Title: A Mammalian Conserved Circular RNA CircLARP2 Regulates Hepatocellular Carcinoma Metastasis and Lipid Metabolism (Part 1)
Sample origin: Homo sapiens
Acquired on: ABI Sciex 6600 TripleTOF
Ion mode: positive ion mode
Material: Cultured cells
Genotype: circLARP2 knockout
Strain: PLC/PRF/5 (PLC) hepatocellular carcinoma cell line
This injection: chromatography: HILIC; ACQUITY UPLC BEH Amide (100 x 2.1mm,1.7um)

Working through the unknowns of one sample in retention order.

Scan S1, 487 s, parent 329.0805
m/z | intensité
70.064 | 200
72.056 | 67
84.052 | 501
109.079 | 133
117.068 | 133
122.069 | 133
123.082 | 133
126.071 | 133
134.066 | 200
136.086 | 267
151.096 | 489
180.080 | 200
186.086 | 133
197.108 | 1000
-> Small ions: 123.082 C8H11O+, 70.064 C4H8N+. Often a marker: 70.064 (proline immonium); isomers are possible. No formula scored well. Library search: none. The spectrum may be mixed.

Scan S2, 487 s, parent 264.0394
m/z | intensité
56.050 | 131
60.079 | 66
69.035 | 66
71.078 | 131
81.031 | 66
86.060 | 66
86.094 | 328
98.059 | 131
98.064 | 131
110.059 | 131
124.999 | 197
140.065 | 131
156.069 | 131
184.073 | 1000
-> Precursor loses HPO3 to 184.073. Small ions: 86.060 C4H8NO+, 69.035 C4H5O+, 56.050 C3H6N+. No formula scored well. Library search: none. The spectrum may be mixed.

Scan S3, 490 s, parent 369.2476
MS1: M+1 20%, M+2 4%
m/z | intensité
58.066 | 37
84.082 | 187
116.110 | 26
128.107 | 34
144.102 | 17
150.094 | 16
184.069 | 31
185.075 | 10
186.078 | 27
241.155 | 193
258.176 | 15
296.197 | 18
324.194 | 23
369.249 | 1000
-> Tentative composition C18H33N4O4+.
Peaks: 58.066 = C3H8N+ | 84.082 = C5H10N+ | 128.107 = C7H14NO+ | 144.102 = C7H14NO2+ | 241.155 = C12H21N2O3+ loss of C6H12N2O | 296.197 = C15H26N3O3+ loss of C3H7NO | 324.194 = C16H26N3O4+ loss of C2H7N | 369.249 = precursor

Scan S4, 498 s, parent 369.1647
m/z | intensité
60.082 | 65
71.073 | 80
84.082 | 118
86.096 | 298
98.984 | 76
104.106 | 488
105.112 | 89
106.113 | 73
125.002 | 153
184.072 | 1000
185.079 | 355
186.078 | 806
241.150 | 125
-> Small ions: 104.106 C5H14NO+, 86.096 C5H12N+, 84.082 C5H10N+, 60.082 C3H10N+. Often a marker: 104.106 (choline); isomers are possible. No formula scored well. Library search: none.

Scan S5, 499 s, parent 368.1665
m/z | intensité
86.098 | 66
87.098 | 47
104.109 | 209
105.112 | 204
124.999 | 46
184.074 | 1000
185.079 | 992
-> Small ions: 105.112 C3H13N4+, 86.098 C5H12N+. No formula scored well. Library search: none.

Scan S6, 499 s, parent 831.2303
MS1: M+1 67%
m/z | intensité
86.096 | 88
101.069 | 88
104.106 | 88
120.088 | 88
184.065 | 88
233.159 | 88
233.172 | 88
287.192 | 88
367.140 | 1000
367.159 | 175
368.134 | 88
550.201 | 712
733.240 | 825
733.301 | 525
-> Small ions: 104.106 C5H14NO+, 86.096 C5H12N+. No formula scored well. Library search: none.

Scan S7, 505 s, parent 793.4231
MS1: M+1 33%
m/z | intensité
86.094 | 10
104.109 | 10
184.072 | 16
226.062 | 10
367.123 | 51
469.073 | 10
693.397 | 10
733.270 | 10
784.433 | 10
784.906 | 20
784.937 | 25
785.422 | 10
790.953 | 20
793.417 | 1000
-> No formula scored well. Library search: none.

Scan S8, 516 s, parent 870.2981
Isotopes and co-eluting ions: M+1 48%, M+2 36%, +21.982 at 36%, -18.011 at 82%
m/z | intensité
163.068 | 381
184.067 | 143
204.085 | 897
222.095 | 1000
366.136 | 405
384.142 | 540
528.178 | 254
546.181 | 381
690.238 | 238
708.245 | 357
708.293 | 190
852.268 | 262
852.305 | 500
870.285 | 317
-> Precursor loses C6H10O5 to 708.245, C6H12O6 to 690.238. No formula scored well. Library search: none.

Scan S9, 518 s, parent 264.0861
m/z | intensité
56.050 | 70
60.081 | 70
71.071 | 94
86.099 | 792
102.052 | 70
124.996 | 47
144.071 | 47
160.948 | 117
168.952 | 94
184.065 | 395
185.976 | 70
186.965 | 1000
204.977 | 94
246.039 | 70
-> Small ions: 60.081 C3H10N+, 56.050 C3H6N+. No formula scored well. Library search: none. The spectrum may be mixed.

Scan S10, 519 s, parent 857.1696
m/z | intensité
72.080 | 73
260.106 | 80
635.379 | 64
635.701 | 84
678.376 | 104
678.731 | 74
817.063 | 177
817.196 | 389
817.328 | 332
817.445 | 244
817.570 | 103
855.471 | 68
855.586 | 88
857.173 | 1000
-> Small ions: 72.080 C4H10N+. No formula scored well. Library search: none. The spectrum may be mixed.

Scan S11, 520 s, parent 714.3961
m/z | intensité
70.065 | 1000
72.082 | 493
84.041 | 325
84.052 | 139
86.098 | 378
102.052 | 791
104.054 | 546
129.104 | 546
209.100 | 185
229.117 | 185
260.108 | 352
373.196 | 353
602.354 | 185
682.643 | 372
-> Small ions: 86.098 C5H12N+, 70.065 C4H8N+. Often a marker: 86.098 (leucine or isoleucine immonium), 70.065 (proline immonium); isomers are possible. No formula scored well. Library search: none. The spectrum may be mixed.

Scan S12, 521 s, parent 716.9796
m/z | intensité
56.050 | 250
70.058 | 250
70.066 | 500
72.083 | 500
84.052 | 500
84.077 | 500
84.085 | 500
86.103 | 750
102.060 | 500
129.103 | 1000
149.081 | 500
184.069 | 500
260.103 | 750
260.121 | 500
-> Small ions: 70.066 C4H8N+, 56.050 C3H6N+. Often a marker: 70.066 (proline immonium); isomers are possible. No formula scored well. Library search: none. The spectrum may be mixed.

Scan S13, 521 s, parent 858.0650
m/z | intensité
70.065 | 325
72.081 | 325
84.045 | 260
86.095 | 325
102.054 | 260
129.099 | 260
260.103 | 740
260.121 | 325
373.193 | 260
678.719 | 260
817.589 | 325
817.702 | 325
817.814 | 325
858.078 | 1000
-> Small ions: 102.054 C4H8NO2+, 86.095 C5H12N+, 84.045 C4H6NO+, 72.081 C4H10N+, 70.065 C4H8N+. Often a marker: 86.095 (leucine or isoleucine immonium), 84.045 (glutamate or glutamine fragment), 70.065 (proline immonium); isomers are possible. No formula scored well. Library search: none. The spectrum may be mixed.

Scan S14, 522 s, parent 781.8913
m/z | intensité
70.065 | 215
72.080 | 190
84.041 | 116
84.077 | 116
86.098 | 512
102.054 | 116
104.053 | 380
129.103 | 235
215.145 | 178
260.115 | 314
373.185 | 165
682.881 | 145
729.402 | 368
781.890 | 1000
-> Small ions: 102.054 C4H8NO2+, 86.098 C5H12N+, 72.080 C4H10N+, 70.065 C4H8N+. Often a marker: 86.098 (leucine or isoleucine immonium), 70.065 (proline immonium); isomers are possible. No formula scored well. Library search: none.

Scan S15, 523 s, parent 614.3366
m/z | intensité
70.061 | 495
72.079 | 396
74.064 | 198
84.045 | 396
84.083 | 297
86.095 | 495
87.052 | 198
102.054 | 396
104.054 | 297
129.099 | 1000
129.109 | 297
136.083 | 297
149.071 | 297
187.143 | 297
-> Small ions: 102.054 C4H8NO2+, 86.095 C5H12N+, 84.045 C4H6NO+. Often a marker: 86.095 (leucine or isoleucine immonium), 84.045 (glutamate or glutamine fragment); isomers are possible. No formula scored well. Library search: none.

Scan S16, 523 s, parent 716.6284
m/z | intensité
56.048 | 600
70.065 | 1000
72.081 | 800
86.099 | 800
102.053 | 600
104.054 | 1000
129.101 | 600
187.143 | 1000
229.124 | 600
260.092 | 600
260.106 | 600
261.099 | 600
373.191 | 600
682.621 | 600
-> Small ions: 72.081 C4H10N+, 70.065 C4H8N+, 56.048 C3H6N+. Often a marker: 70.065 (proline immonium); isomers are possible. No formula scored well. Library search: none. The spectrum may be mixed.

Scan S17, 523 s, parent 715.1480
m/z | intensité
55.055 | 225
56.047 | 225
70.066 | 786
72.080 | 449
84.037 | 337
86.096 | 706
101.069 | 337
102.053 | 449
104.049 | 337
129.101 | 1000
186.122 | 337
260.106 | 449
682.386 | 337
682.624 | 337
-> Small ions: 86.096 C5H12N+, 72.080 C4H10N+, 70.066 C4H8N+, 55.055 C4H7+. Often a marker: 86.096 (leucine or isoleucine immonium), 70.066 (proline immonium); isomers are possible. No formula scored well. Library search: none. The spectrum may be mixed.

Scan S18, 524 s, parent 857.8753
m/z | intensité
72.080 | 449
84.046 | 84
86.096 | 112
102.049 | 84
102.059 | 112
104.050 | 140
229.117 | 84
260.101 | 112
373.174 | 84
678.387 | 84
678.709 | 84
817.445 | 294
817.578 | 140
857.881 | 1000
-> Small ions: 104.050 C7H6N+, 86.096 C5H12N+, 72.080 C4H10N+. Often a marker: 86.096 (leucine or isoleucine immonium); isomers are possible. No formula scored well. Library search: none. The spectrum may be mixed.

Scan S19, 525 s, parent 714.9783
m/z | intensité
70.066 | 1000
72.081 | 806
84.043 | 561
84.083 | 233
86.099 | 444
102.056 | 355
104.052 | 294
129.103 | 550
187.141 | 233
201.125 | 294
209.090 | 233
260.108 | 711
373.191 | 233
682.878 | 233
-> Small ions: 102.056 C4H8NO2+, 72.081 C4H10N+, 70.066 C4H8N+. Often a marker: 70.066 (proline immonium); isomers are possible. No formula scored well. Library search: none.

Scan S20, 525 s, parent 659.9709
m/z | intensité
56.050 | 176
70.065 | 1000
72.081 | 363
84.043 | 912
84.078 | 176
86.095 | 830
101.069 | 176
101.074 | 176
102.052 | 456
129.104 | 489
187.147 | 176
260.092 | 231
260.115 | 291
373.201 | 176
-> Small ions: 86.095 C5H12N+, 72.081 C4H10N+, 70.065 C4H8N+, 56.050 C3H6N+. Often a marker: 86.095 (leucine or isoleucine immonium), 70.065 (proline immonium); isomers are possible. No formula scored well. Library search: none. The spectrum may be mixed.

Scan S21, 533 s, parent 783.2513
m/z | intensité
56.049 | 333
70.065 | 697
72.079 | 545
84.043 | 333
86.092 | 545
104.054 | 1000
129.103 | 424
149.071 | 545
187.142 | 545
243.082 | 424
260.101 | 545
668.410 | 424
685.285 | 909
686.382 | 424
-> Small ions: 70.065 C4H8N+, 56.049 C3H6N+. Often a marker: 70.065 (proline immonium); isomers are possible. No formula scored well. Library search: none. The spectrum may be mixed.

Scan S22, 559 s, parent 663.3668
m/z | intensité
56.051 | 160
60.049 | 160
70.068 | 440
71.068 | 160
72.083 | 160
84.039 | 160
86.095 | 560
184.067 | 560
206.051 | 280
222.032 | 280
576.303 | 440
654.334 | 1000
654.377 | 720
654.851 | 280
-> Small ions: 86.095 C5H12N+. Often a marker: 86.095 (leucine or isoleucine immonium); isomers are possible. No formula scored well. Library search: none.

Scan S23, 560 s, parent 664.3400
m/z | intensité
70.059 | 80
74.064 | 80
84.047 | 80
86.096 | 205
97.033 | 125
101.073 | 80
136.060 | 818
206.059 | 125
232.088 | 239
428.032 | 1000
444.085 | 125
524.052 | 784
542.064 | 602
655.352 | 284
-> Small ions: 86.096 C5H12N+. No formula scored well. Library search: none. The spectrum may be mixed.

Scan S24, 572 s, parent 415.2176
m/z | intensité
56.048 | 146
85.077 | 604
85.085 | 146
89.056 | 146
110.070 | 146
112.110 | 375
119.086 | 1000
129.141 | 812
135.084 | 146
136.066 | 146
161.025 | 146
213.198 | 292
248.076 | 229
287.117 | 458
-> Small ions: 119.086 C9H11+, 85.077 C4H9N2+, 56.048 C3H6N+. No formula scored well. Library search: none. The spectrum may be mixed.

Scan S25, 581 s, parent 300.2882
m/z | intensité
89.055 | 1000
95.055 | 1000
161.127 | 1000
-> Tentative composition C18H38NO2+. Some main peaks are unassigned, so the spectrum may be mixed. The spectrum may be mixed.

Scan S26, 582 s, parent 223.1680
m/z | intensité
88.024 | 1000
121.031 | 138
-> Tentative composition C12H24NaO2+. Another ion of the same compound would help confirm this. Some main peaks are unassigned, so the spectrum may be mixed. The spectrum may be mixed.

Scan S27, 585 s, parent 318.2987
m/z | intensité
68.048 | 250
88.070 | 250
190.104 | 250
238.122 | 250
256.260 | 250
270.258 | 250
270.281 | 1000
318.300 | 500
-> Tentative composition C18H40NO3+. This scan alone may not settle the call. The spectrum may be mixed.
Peaks: 68.048 = C4H6N+ | 270.281 = C17H36NO+ loss of CH4O2 | 318.300 = precursor

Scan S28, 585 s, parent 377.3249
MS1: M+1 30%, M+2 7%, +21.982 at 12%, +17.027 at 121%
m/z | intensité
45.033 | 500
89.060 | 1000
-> Tentative composition C21H45O5+. Another ion of the same compound would help confirm this.
Peaks: 45.033 = C2H5O+

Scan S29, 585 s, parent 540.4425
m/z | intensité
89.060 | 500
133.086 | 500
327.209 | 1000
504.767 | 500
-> Composition C28H62NO8+; not identified further. This scan alone may not settle the call. The spectrum may be mixed.
